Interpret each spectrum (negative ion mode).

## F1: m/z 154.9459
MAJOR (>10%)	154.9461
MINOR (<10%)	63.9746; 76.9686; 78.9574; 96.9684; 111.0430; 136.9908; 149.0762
Likely inorganic or metal-containing ion. Eluted at 9.2 min. Energy setting: 35.

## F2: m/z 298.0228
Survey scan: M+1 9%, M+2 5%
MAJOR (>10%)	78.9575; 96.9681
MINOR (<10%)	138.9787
Likely inorganic or metal-containing ion. Eluted at 7.9 min. Energy setting: 35.

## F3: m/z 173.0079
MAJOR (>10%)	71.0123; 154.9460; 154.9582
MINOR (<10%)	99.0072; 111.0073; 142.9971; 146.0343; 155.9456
Composition C6H5O6-; not identified further. This scan alone may not settle the call. Much of the strong signal is not assigned to this ion. The spectrum may be mixed. Eluted at 8.2 min. Energy setting: 35.

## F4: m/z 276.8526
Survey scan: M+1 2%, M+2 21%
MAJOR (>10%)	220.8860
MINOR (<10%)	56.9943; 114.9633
Likely inorganic or metal-containing ion. Eluted at 5.9 min. Energy setting: 35.

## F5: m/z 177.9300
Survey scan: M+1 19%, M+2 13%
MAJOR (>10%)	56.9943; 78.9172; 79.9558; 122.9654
Likely inorganic or metal-containing ion. Eluted at 5.3 min. Energy setting: 35.

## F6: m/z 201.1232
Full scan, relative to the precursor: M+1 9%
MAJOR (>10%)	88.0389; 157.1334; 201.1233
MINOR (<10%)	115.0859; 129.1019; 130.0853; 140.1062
Tentative composition C9H17N2O3-. The call may need more than this one scan. Eluted at 2.1 min. Energy setting: 35.

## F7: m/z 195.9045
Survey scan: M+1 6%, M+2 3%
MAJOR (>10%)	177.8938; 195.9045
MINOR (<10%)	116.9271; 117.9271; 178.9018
Likely inorganic or metal-containing ion. Eluted at 11.1 min. Energy setting: 35.

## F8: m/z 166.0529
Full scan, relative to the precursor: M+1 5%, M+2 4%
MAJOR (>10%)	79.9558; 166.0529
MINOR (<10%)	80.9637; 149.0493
Likely inorganic or metal-containing ion. This scan alone may not settle the call. Eluted at 3.8 min. Energy setting: 35.

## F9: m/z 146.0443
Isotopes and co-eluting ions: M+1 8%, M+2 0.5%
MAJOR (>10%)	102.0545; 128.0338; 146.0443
Tentative composition C5H8NO4-. This ion alone may not settle the call. Eluted at 7.1 min. Energy setting: 35.

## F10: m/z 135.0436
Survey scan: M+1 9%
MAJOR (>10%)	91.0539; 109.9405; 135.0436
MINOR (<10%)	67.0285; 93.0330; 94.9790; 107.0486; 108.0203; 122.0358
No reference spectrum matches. No confident formula. Precursor loses CO to 107.0486, C2H2O to 93.0330, CO2 to 91.0539. Eluted at 1.9 min. Energy setting: 35.

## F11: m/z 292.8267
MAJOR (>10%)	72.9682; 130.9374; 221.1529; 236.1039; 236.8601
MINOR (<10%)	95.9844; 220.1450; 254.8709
Likely inorganic or metal-containing ion. Eluted at 5.7 min. Energy setting: 35.

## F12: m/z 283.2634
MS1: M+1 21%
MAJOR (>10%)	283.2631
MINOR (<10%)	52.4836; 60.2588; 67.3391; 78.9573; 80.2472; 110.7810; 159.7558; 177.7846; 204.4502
Composition C18H35O2-; not identified further. This scan alone may not settle the call. Eluted at 11.2 min. Energy setting: 40.

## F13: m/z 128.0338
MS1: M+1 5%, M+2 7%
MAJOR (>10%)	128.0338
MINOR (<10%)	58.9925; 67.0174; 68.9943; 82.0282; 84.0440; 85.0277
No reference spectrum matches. No confident formula. Precursor loses HNCO to 85.0277, CO2 to 84.0440, CH2O2 to 82.0282. Eluted at 3.8 min. Energy setting: 35.

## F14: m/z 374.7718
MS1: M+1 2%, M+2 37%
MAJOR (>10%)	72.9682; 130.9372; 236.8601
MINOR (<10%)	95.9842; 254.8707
Likely inorganic or metal-containing ion. Eluted at 5.8 min. Energy setting: 35.

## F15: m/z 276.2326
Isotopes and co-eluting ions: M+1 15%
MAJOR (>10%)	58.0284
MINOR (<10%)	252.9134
Tentative composition C18H30NO-. This ion alone may not settle the call. Eluted at 1.9 min. Energy setting: 35.

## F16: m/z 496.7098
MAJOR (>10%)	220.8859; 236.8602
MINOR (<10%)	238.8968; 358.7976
Likely inorganic or metal-containing ion. Eluted at 5.3 min. Energy setting: 35.

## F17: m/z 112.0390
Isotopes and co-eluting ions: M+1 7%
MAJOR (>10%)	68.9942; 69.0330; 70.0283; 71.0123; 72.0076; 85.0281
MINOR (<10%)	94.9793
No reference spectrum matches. No confident formula. Precursor loses HCN to 85.0281, C2H2O to 70.0283, HNCO to 69.0330. Eluted at 7.7 min. Energy setting: 35.

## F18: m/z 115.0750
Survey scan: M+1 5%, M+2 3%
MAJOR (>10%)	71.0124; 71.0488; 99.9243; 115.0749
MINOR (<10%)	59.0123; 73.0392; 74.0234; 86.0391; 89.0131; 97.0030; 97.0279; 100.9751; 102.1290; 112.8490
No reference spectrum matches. No confident formula. Precursor loses C4H8 to 59.0123. Eluted at 9.9 min. Energy setting: 35.

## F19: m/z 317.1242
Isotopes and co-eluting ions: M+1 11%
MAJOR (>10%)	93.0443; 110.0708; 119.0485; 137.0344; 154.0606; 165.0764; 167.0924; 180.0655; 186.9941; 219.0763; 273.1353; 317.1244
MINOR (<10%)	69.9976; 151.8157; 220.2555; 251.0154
Composition C15H17N4O4-; not identified further. Eluted at 3.3 min. Energy setting: 35.

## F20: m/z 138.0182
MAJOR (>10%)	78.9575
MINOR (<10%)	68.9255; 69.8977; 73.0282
Likely inorganic or metal-containing ion. The spectrum may be mixed. Eluted at 11.3 min. Energy setting: 35.

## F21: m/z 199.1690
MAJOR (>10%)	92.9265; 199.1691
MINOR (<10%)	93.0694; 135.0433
Tentative composition C12H23O2-. The spectrum may be mixed. Eluted at 0.5 min. Energy setting: 35.

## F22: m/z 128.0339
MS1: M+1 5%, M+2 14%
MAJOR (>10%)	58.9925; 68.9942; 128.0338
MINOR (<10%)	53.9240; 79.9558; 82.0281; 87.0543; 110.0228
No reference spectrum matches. No confident formula. Precursor loses H2O to 110.0228, CH2O2 to 82.0281. Eluted at 9.4 min. Energy setting: 35.

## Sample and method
Organism: Mus musculus
Instrument: Thermo Q Exactive Orbitrap
Study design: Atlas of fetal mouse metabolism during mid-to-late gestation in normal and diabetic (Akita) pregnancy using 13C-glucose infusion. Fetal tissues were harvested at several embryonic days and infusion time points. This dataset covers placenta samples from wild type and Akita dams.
Material: placenta
Method: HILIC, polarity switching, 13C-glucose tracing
Genotype: Akita (diabetic dam)
Sample: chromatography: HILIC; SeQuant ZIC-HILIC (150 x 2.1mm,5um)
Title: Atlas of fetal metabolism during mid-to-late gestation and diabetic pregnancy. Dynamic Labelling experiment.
